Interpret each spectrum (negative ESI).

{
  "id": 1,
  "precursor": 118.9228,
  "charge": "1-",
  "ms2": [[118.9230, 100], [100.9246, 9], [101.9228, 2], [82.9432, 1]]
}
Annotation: Likely inorganic or metal-containing ion. A better scan would help confirm this. tR 1085 s. Energy setting: 21.5.

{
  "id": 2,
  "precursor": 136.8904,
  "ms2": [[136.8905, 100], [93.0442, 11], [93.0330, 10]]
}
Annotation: Likely inorganic or metal-containing ion. A better scan would help confirm this. The spectrum may be mixed. tR 1086 s. Energy setting: 21.5.

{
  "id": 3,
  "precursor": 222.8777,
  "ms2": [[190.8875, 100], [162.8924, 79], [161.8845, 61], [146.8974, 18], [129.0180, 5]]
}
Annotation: Likely inorganic or metal-containing ion. tR 1088 s. Energy setting: 21.5.

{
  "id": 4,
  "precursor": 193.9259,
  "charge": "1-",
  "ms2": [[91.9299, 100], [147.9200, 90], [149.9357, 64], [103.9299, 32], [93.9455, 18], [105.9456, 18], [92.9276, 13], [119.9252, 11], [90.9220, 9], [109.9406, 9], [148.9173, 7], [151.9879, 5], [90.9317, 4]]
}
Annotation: Likely inorganic or metal-containing ion. tR 1081 s. Energy setting: 21.5.

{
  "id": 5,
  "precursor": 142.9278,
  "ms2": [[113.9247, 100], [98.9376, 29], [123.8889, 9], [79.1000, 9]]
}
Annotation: Likely inorganic or metal-containing ion. tR 1081 s. Energy setting: 21.5.

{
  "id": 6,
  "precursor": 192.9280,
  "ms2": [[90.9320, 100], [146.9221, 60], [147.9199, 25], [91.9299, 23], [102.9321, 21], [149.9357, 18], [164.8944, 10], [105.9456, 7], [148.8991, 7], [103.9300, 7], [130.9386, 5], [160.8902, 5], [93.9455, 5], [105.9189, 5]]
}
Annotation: Likely inorganic or metal-containing ion. tR 1083 s. Energy setting: 21.5.

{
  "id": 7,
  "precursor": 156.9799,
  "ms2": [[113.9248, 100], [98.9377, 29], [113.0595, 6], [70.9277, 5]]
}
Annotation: Likely inorganic or metal-containing ion. tR 1086 s. Energy setting: 21.5.

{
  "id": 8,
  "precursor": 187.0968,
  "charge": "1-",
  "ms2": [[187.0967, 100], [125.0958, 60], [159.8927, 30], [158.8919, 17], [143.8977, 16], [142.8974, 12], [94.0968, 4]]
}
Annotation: Likely inorganic or metal-containing ion. A better scan would help confirm this. tR 1082 s. Energy setting: 21.5.

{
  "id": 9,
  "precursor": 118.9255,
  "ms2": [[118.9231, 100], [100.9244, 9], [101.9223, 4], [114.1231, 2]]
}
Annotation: Likely inorganic or metal-containing ion. A better scan would help confirm this. The spectrum may be mixed. tR 1080 s. Energy setting: 21.5.

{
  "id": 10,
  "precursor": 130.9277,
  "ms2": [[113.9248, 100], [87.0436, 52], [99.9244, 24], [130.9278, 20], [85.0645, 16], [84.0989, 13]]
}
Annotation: Likely inorganic or metal-containing ion. The spectrum may be mixed. tR 1080 s. Energy setting: 21.5.

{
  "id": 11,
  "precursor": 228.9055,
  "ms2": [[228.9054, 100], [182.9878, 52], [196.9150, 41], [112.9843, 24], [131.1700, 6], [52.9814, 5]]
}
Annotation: Likely inorganic or metal-containing ion. tR 1087 s. Energy setting: 21.5.

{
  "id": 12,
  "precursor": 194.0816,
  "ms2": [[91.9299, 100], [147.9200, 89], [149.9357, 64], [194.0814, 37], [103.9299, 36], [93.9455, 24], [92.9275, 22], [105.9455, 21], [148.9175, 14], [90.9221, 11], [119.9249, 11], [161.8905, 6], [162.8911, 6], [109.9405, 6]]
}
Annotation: Likely inorganic or metal-containing ion. The spectrum may be mixed. tR 1086 s. Energy setting: 21.5.

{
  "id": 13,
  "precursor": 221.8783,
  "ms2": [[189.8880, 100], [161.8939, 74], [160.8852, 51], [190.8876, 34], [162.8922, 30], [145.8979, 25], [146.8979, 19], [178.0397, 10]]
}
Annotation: Likely inorganic or metal-containing ion. tR 1080 s. Energy setting: 21.5.

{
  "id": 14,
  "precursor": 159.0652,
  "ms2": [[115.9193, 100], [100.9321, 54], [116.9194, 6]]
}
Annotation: Likely inorganic or metal-containing ion. The spectrum may be mixed. tR 1083 s. Energy setting: 21.5.

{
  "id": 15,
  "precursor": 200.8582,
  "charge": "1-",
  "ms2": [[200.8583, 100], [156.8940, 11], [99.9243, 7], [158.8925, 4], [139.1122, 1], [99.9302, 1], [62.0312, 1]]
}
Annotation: Likely inorganic or metal-containing ion. tR 1083 s. Energy setting: 21.5.

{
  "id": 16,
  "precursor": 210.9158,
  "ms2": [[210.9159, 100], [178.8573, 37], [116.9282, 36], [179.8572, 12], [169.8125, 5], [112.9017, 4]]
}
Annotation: Likely inorganic or metal-containing ion. tR 1085 s. Energy setting: 21.5.

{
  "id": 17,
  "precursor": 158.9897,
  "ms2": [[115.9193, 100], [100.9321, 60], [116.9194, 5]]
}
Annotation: Likely inorganic or metal-containing ion. The spectrum may be mixed. tR 1086 s. Energy setting: 21.5.

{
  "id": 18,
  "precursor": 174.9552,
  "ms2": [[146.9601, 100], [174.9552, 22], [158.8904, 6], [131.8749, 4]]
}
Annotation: Likely inorganic or metal-containing ion. tR 1082 s. Energy setting: 21.5.

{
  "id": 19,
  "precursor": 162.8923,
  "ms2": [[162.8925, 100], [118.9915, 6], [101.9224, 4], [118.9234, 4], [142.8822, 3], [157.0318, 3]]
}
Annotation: Likely inorganic or metal-containing ion. A better scan would help confirm this. tR 1085 s. Energy setting: 21.5.

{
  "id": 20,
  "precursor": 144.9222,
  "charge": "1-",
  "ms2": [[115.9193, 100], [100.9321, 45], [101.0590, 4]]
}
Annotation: Likely inorganic or metal-containing ion. tR 1083 s. Energy setting: 21.5.

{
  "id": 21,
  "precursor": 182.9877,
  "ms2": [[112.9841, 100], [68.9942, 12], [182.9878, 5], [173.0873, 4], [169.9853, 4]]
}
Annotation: Likely inorganic or metal-containing ion. tR 1082 s. Energy setting: 21.5.

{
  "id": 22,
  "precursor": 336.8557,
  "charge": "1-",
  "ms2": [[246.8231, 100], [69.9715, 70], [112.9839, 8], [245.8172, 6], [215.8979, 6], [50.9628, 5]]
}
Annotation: Likely inorganic or metal-containing ion. tR 1084 s. Energy setting: 21.5.

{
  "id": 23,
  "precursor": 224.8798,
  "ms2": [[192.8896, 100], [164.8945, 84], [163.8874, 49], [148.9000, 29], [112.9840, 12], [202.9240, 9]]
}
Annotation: Likely inorganic or metal-containing ion. tR 1081 s. Energy setting: 21.5.

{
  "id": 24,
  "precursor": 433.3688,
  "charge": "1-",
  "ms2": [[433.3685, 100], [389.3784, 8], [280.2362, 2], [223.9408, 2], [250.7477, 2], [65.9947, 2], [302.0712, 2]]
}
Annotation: Tentative composition C28H49O3-. tR 1087 s. Energy setting: 21.5.

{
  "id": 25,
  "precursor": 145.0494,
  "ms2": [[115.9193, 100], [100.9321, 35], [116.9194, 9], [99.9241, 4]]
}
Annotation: Likely inorganic or metal-containing ion. The spectrum may be mixed. tR 1082 s. Energy setting: 21.5.

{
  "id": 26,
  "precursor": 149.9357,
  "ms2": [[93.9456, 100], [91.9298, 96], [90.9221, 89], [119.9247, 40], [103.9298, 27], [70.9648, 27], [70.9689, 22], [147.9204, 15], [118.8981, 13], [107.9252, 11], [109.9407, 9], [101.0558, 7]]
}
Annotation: Likely inorganic or metal-containing ion. tR 1087 s. Energy setting: 21.5.

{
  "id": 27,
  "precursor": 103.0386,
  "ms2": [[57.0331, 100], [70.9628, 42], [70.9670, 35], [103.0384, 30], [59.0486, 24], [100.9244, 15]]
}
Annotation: Mass differences fit CO2 to 59.0486, CH2O2 to 57.0331. tR 1080 s. Energy setting: 21.5.

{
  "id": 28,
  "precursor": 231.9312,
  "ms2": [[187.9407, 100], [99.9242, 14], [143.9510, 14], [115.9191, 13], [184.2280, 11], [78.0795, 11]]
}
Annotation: Likely inorganic or metal-containing ion. tR 1088 s. Energy setting: 21.5.

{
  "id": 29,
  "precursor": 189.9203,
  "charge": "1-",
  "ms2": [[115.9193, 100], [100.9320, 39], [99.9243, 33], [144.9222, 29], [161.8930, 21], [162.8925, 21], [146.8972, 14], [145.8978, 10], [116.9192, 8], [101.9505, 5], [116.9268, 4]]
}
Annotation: Likely inorganic or metal-containing ion. tR 1081 s. Energy setting: 21.5.

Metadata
Organism: Solanum lycopersicum
Mass spectrometer: Thermo Q Exactive Plus Orbitrap
Study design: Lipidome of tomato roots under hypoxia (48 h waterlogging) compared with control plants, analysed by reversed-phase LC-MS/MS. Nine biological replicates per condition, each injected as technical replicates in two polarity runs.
Sample metadata: material: roots; extract: isopropanol/chloroform/methanol lipid extraction; treatment: control (no waterlogging); method: C30 reversed phase, negative mode; strain: Moneymaker
Study: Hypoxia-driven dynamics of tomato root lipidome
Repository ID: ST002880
